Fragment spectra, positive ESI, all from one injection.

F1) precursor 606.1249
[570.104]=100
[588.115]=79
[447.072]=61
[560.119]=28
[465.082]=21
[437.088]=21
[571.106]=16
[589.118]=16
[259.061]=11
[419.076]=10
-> C30H24NO13+; most likely C30H23NO13 as [M+H]+. No structure assigned. (p = 0.86). Eluted at 313 s.
Annotated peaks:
259.061: C14H11O5+
419.076: C23H15O8+
437.088: C23H17O9+
447.072: C24H15O9+
465.082: C24H17O10+
560.119: C29H22NO11+ loss of CH2O2
570.104: C30H20NO11+ loss of 2 H2O
588.115: C30H22NO12+ loss of H2O

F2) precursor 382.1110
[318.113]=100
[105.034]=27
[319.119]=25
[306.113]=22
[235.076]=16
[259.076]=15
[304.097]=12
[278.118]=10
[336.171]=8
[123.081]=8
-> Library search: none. Tentative formulas, best first: C21H20NO4S+, score 0.79. Top candidate: [M+H]+ of C21H19NO4S. If C21H20NO4S+: assigned ions: 318.113 C20H16NO3+, 306.113 C19H16NO3+, 304.097 C19H14NO3+, 278.118 C18H16NO2+, 259.076 C18H11O2+, 235.076 C16H11O2+, 123.081 C8H11O+, 105.034 C7H5O+. Eluted at 319 s.

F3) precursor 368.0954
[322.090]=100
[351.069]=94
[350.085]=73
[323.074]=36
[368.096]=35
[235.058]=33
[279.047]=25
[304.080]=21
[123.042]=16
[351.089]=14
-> C20H18NO4S+; most likely C20H17NO4S as [M+H]+. No structure assigned. (p = 0.80). Eluted at 316 s.
Annotated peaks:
235.058: C16H11S+
279.047: C17H11O2S+ loss of C3H7NO2
304.080: C19H14NOS+ loss of CH2O2 + H2O
322.090: C19H16NO2S+ loss of CH2O2
323.074: C19H15O3S+ loss of CH3NO
350.085: C20H16NO3S+ loss of H2O
351.069: C20H15O4S+ loss of NH3
368.096: C20H18NO4S+ precursor

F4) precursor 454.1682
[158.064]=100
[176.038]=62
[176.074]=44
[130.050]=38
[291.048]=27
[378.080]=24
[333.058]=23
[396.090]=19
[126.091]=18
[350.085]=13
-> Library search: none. Tentative formulas, best first: C25H28NO5S+, score 0.43. Small ions: 130.050 C5H8NO3+, 126.091 C7H12NO+. Eluted at 308 s.

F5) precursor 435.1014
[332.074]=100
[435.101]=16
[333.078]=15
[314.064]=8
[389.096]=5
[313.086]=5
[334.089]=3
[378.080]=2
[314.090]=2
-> C23H19N2O5S+; most likely C23H18N2O5S as [M+H]+. No structure assigned. (p = 0.73). Eluted at 315 s.
Annotated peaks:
314.064: C20H12NOS+
332.074: C20H14NO2S+
389.096: C22H17N2O3S+ loss of CH2O2
435.101: C23H19N2O5S+ precursor

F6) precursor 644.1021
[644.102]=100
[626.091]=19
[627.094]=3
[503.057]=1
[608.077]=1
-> Best ion formula, uncertain: C30H23NNaO14+. (p = 0.51). Eluted at 322 s.
Candidates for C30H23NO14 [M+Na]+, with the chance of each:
COC1=CC(O)c2c(O)c3c(c(O)c2C1=O)OC1(CCc2cc4cc(C(=O)NC5=C(O)CC(O)C5=O)oc(=O)c4c(O)c2O1)C3 (in silico) 10%
other 90%
Annotated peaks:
626.091: C30H21NNaO13+ loss of H2O
644.102: C30H23NNaO14+ precursor

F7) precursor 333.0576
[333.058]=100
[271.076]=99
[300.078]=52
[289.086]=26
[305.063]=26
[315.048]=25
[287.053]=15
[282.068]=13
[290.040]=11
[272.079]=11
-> Likely metal adduct ion. (p = 0.54). Eluted at 305 s.

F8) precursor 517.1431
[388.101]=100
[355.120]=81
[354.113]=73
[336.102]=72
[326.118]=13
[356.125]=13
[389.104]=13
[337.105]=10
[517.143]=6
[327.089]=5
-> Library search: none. Tentative formulas, best first: C28H25N2O6S+, score 0.46. Mass differences fit C5H7NO3 to 388.101. Eluted at 319 s.

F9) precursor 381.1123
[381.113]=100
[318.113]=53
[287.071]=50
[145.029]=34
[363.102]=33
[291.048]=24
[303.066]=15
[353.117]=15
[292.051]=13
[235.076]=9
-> C25H17O4+; most likely C25H16O4 as [M+H]+. No structure assigned. (p = 0.95). Eluted at 313 s.
Annotated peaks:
145.029: C9H5O2+
235.076: C16H11O2+
287.071: C19H11O3+ loss of C6H6O
303.066: C19H11O4+ loss of C6H6
353.117: C24H17O3+ loss of CO
363.102: C25H15O3+ loss of H2O
381.113: C25H17O4+ precursor

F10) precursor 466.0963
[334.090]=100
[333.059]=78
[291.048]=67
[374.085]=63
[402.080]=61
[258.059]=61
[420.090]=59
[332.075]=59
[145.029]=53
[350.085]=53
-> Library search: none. Tentative formulas, best first: C24H20NO7S+, score 0.59. Top candidate: [M+H]+ of C24H19NO7S. If C24H20NO7S+: fragments: 420.090 C23H18NO5S+, 402.080 C23H16NO4S+, 374.085 C22H16NO3S+, 350.085 C20H16NO3S+, 334.090 C20H16NO2S+, 333.059 C20H13O3S+, 332.075 C20H14NO2S+, 291.048 C18H11O2S+, 258.059 C14H12NO2S+, 145.029 C9H5O2+. Mass differences fit CH2O2 to 420.090, CH2O2 + H2O to 402.080. Eluted at 311 s.

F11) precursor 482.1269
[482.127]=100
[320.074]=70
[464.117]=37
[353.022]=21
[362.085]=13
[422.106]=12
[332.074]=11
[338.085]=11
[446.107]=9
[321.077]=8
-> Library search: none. Tentative formulas, best first: C19H25NNaO12+, score 0.57; C25H24NO7S+, score 0.42. Top candidate: [M+Na]+ of C19H25NO12. If C19H25NNaO12+: fragment formulas: 464.117 C19H23NNaO11+, 422.106 C17H21NNaO10+, 362.085 C15H17NNaO8+, 338.085 C13H17NNaO8+, 332.074 C14H15NNaO7+, 320.074 C13H15NNaO7+. Mass differences fit H2O to 464.117, 2 H2O to 446.107, C2H4O2 to 422.106, C6H10O5 to 320.074. Eluted at 308 s.

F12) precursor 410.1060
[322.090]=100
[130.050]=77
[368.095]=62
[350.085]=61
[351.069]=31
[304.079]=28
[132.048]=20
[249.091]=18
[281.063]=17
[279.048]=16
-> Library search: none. Tentative formulas, best first: C22H20NO5S+, score 0.88. Top candidate: [M+H]+ of C22H19NO5S. If C22H20NO5S+: peaks explained: 368.095 C20H18NO4S+, 351.069 C20H15O4S+, 350.085 C20H16NO3S+, 322.090 C19H16NO2S+, 304.079 C19H14NOS+, 281.063 C17H13O2S+, 279.048 C17H11O2S+, 249.091 C17H13O2+, 132.048 C5H10NOS+, 130.050 C5H8NO3+. Mass differences fit C2H2O to 368.095, C2H4O2 to 350.085, C5H7NO3 to 281.063. Eluted at 319 s.

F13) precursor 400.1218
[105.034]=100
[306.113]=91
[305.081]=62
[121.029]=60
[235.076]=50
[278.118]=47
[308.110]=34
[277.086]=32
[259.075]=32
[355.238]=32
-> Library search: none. Tentative formulas, best first: C21H22NO5S+, score 0.61. Top candidate: [M+H]+ of C21H21NO5S. If C21H22NO5S+: peaks explained: 308.110 C19H18NOS+, 306.113 C19H16NO3+, 305.081 C19H13O4+, 278.118 C18H16NO2+, 277.086 C18H13O3+, 259.075 C18H11O2+, 235.076 C16H11O2+, 121.029 C7H5O2+, 105.034 C7H5O+. Eluted at 318 s.

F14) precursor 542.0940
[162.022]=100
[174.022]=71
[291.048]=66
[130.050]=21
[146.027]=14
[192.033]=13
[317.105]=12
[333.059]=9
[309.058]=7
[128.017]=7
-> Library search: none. Tentative formulas, best first: C26H24NO8S2+, score 0.15; C20H25NNaO13S+, score 0.08. Small ions: 130.050 C5H8NO3+. Eluted at 310 s.

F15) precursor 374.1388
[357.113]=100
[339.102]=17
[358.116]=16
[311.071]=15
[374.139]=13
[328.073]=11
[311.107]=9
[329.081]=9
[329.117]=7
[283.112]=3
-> Best ion formula, uncertain: C23H20NO4+. (p = 0.81). Eluted at 318 s.
Annotated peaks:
311.071: C21H11O3+ loss of C2H9NO
311.107: C22H15O2+ loss of CH5NO2
328.073: C21H12O4+•
329.081: C21H13O4+ loss of C2H7N
329.117: C22H17O3+ loss of CH3NO
339.102: C23H15O3+ loss of H2O + NH3
357.113: C23H17O4+ loss of NH3
374.139: C23H20NO4+ precursor

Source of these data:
Species: Streptomyces sp.
Instrument: Q Exactive
Preparation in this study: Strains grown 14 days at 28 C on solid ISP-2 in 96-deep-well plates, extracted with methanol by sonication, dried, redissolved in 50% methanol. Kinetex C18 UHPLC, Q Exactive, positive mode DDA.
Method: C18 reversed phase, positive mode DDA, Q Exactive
Medium: ISP-2 agar
Time: 14 days
Material: culture extract
Extract: methanol
Data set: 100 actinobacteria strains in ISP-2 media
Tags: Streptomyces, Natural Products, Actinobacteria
